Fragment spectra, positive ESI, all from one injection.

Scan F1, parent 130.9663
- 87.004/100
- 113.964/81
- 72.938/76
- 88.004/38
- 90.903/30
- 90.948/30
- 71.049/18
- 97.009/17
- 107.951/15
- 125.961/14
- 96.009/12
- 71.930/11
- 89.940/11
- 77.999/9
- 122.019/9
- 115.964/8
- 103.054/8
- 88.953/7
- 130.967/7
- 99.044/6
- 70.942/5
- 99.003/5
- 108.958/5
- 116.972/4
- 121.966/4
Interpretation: Likely iron adduct ion: FeC2H5NO2+. tR 5.3 min.

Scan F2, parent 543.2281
- 155.070/100 = C8H11O3+
- 141.055/37 = C7H9O3+
- 89.060/33 = C4H9O2+
- 99.044/31 = C5H7O2+
- 109.029/25 = C6H5O2+
- 133.086/24 = C6H13O3+
- 95.049/21 = C6H7O+
- 85.029/20 = C4H5O2+
- 159.066/15 = C7H11O4+
- 81.034/13 = C5H5O+
- 125.060/10 = C7H9O2+
- 75.044/10 = C3H7O2+
- 127.039/9 = C6H7O3+
- 69.070/9 = C5H9+
- 177.112/9 = C8H17O4+
- 127.076/9 = C7H11O2+
- 97.029/5 = C5H5O2+
- 111.045/5 = C6H7O2+
- 111.117/5 = C8H15+
- 173.082/5 = C8H13O4+
- 97.101/4 = C7H13+
- 156.074/4
Interpretation: Tentative composition C22H39O15+. Another ion of the same compound would help confirm this. tR 5.4 min.

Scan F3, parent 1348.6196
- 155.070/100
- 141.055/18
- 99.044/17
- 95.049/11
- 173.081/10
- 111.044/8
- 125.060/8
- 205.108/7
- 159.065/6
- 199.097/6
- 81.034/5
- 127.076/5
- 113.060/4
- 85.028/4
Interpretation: Small ions: 155.070 C8H11O3+, 141.055 C7H9O3+, 127.076 C7H11O2+, 111.044 C6H7O2+, 99.044 C5H7O2+, 95.049 C6H7O+, 81.034 C5H5O+. Formula: undetermined. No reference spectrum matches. tR 5.4 min.

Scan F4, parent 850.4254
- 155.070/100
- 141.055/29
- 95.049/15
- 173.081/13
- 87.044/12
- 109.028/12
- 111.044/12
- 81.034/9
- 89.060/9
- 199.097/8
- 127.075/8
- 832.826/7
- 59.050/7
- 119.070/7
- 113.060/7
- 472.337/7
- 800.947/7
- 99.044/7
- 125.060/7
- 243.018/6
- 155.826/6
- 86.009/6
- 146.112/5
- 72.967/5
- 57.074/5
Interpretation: Small ions: 155.070 C8H11O3+, 141.055 C7H9O3+, 125.060 C7H9O2+, 119.070 C5H11O3+, 113.060 C6H9O2+, 111.044 C6H7O2+, 109.028 C6H5O2+, 99.044 C5H7O2+, 95.049 C6H7O+, 89.060 C4H9O2+, 87.044 C4H7O2+, 81.034 C5H5O+, 59.050 C3H7O+. Formula: undetermined. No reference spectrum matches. tR 5.3 min.

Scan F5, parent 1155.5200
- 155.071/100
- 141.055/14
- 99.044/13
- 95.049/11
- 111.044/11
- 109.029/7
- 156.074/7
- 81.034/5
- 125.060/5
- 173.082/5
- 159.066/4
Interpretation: Small ions: 155.071 C8H11O3+, 141.055 C7H9O3+, 111.044 C6H7O2+, 109.029 C6H5O2+, 99.044 C5H7O2+, 95.049 C6H7O+, 81.034 C5H5O+. Formula: undetermined. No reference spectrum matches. tR 5.4 min.

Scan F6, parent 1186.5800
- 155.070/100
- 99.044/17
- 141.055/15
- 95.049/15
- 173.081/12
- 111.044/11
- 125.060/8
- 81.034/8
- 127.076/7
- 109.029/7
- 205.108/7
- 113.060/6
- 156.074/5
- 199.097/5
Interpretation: Small ions: 155.070 C8H11O3+, 127.076 C7H11O2+, 125.060 C7H9O2+, 113.060 C6H9O2+, 111.044 C6H7O2+, 109.029 C6H5O2+, 99.044 C5H7O2+, 95.049 C6H7O+, 81.034 C5H5O+. Formula: undetermined. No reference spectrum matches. tR 5.4 min.

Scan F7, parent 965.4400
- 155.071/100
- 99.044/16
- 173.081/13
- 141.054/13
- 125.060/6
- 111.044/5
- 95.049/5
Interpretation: Small ions: 155.071 C8H11O3+, 125.060 C7H9O2+, 111.044 C6H7O2+. Formula: undetermined. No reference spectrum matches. tR 5.3 min.

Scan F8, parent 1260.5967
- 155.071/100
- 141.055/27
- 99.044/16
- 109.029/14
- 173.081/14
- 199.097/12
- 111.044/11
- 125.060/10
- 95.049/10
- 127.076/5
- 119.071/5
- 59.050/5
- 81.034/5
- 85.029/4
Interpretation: Small ions: 155.071 C8H11O3+, 141.055 C7H9O3+, 127.076 C7H11O2+, 125.060 C7H9O2+, 119.071 C5H11O3+, 111.044 C6H7O2+, 109.029 C6H5O2+, 99.044 C5H7O2+, 95.049 C6H7O+, 59.050 C3H7O+. Formula: undetermined. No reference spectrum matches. tR 5.4 min.

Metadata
Species: Homo sapiens
MS platform: Q Exactive
Extract: 80% methanol
Material: saliva
Time: waking
Project: SEED - Saliva Dataset
Tags: saliva, human, SEED
